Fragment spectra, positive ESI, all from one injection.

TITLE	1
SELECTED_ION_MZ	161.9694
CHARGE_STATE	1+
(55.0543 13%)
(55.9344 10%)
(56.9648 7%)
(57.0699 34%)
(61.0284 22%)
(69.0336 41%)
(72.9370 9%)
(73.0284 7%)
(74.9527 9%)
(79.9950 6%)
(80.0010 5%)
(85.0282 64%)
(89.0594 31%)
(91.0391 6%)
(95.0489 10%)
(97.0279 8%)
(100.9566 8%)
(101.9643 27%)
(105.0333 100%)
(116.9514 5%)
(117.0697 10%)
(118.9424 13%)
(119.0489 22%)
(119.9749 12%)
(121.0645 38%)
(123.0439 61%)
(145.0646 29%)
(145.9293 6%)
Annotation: Not annotated. Observed at 106 s.

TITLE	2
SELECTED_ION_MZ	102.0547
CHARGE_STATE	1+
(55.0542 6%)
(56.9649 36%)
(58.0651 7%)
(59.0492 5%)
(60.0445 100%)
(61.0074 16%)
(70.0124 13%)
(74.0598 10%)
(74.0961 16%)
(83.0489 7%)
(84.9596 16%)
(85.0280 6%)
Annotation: By mass alone: 74.0598 C3H8NO+, 60.0445 C2H6NO+, 59.0492 C3H7O+, 58.0651 C3H8N+, 55.0542 C4H7+. Observed at 109 s.

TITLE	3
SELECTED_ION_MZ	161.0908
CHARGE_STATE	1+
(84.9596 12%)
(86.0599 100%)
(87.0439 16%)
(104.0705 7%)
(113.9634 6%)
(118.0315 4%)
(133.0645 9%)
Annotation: By mass alone: 104.0705 C4H10NO2+, 87.0439 C4H7O2+, 86.0599 C4H8NO+. Observed at 110 s.

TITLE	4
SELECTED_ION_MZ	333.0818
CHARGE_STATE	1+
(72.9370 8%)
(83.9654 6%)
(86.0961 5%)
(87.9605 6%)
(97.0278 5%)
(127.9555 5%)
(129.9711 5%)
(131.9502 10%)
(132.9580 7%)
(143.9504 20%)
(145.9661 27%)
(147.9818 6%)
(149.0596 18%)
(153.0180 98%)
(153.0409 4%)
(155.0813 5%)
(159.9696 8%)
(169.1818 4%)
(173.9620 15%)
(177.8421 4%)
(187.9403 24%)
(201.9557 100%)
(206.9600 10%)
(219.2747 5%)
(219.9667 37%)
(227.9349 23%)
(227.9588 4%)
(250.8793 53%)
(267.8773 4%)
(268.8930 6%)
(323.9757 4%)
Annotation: By mass alone: 86.0961 C5H12N+. Observed at 113 s.

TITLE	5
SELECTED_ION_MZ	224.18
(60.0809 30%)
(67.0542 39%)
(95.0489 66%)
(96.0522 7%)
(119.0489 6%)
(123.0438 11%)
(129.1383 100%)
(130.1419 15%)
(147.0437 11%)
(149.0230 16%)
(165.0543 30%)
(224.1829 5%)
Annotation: By mass alone: 60.0809 C3H10N+. Observed at 115 s.

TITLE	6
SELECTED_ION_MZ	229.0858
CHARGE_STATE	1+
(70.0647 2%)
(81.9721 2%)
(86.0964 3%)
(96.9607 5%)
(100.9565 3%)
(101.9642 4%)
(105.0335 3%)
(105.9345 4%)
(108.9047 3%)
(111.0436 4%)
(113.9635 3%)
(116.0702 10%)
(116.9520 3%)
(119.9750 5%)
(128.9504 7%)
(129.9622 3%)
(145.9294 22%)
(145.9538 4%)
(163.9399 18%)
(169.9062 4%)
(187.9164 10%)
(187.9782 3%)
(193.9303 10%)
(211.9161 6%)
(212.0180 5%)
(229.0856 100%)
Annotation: By mass alone: 86.0964 C5H12N+, 70.0647 C4H8N+. Observed at 126 s.

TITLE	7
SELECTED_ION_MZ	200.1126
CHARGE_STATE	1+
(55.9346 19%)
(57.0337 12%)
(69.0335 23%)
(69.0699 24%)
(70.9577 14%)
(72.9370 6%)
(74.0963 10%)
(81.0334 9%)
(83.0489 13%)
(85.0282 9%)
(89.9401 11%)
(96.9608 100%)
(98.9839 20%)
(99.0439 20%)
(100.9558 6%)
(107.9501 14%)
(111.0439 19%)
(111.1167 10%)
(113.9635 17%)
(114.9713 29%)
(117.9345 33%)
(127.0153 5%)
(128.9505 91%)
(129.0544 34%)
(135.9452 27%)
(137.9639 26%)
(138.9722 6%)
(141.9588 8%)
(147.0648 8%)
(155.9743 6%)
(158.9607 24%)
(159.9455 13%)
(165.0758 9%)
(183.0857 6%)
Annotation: By mass alone: 111.1167 C8H15+, 74.0963 C4H12N+, 69.0699 C5H9+, 57.0337 C3H5O+. Observed at 135 s.

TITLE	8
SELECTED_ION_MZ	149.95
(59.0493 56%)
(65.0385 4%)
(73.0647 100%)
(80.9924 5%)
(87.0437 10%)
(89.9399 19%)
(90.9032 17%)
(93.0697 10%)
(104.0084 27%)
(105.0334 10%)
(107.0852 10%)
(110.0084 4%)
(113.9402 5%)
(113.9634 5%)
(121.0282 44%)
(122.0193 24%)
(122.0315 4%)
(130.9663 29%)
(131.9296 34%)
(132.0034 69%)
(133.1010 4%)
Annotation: Not annotated. Observed at 138 s.

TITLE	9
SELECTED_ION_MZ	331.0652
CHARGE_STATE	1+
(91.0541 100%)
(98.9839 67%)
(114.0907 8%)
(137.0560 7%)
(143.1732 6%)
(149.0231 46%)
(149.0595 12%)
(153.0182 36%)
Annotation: No annotation. Observed at 140 s.

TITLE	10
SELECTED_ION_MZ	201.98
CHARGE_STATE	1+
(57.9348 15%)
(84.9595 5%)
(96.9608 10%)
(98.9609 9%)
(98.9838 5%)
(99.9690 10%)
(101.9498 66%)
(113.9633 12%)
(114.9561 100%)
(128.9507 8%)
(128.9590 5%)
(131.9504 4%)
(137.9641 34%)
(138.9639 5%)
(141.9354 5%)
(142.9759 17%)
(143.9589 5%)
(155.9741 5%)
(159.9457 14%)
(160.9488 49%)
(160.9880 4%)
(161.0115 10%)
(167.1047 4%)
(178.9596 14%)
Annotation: Likely inorganic or metal-containing ion. (p = 0.80). Observed at 150 s.

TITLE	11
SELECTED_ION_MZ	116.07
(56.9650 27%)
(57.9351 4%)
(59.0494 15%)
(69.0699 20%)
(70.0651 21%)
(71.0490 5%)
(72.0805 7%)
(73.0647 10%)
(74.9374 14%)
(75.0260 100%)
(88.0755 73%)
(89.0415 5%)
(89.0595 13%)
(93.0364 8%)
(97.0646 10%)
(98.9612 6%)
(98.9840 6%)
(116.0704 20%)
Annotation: By mass alone: 89.0595 C4H9O2+, 88.0755 C4H10NO+, 72.0805 C4H10N+, 70.0651 C4H8N+, 69.0699 C5H9+, 59.0494 C3H7O+. Often a marker: 70.0651 (proline immonium); isomers are possible. Observed at 151 s.

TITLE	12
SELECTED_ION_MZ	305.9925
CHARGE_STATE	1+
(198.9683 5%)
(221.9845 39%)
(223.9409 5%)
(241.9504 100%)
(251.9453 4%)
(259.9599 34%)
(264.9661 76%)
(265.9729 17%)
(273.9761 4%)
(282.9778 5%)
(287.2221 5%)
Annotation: Unknown. Observed at 156 s.

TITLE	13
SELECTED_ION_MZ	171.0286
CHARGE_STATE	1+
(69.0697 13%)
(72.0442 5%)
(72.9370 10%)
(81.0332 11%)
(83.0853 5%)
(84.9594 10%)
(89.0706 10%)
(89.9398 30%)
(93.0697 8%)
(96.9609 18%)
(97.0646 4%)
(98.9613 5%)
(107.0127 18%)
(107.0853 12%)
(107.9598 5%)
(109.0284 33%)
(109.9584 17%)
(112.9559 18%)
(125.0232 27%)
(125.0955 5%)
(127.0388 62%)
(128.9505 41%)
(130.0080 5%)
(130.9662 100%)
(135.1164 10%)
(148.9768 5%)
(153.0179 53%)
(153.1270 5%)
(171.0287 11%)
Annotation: Unassigned. Observed at 157 s.

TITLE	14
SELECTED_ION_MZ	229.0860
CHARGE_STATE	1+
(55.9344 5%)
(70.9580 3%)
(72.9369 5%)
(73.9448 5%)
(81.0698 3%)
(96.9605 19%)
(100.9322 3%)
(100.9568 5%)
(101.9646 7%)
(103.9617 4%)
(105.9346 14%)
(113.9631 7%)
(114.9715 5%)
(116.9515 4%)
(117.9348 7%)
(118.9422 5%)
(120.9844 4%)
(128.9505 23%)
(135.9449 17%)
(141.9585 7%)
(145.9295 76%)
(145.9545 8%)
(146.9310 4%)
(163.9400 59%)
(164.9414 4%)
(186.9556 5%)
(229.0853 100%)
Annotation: Likely inorganic or metal-containing ion. (p = 0.80). Observed at 174 s.

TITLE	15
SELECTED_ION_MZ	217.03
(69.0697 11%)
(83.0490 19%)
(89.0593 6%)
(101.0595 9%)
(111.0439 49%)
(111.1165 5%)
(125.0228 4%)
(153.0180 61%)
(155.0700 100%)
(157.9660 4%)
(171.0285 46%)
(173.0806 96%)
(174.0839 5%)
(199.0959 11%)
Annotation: By mass alone: 89.0593 C4H9O2+, 69.0697 C5H9+. Observed at 184 s.

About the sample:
The study covers: Bacteria, Fungi
Acquired on: Q Exactive Plus
Preparation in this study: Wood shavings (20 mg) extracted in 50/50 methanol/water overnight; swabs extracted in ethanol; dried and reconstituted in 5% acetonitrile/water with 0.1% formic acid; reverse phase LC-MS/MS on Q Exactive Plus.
This injection: material: surface swab extract (ethanol) of wetted wood coupon; extract: ethanol swab extract; method: reverse phase LC-MS/MS, Q Exactive Plus
Dataset: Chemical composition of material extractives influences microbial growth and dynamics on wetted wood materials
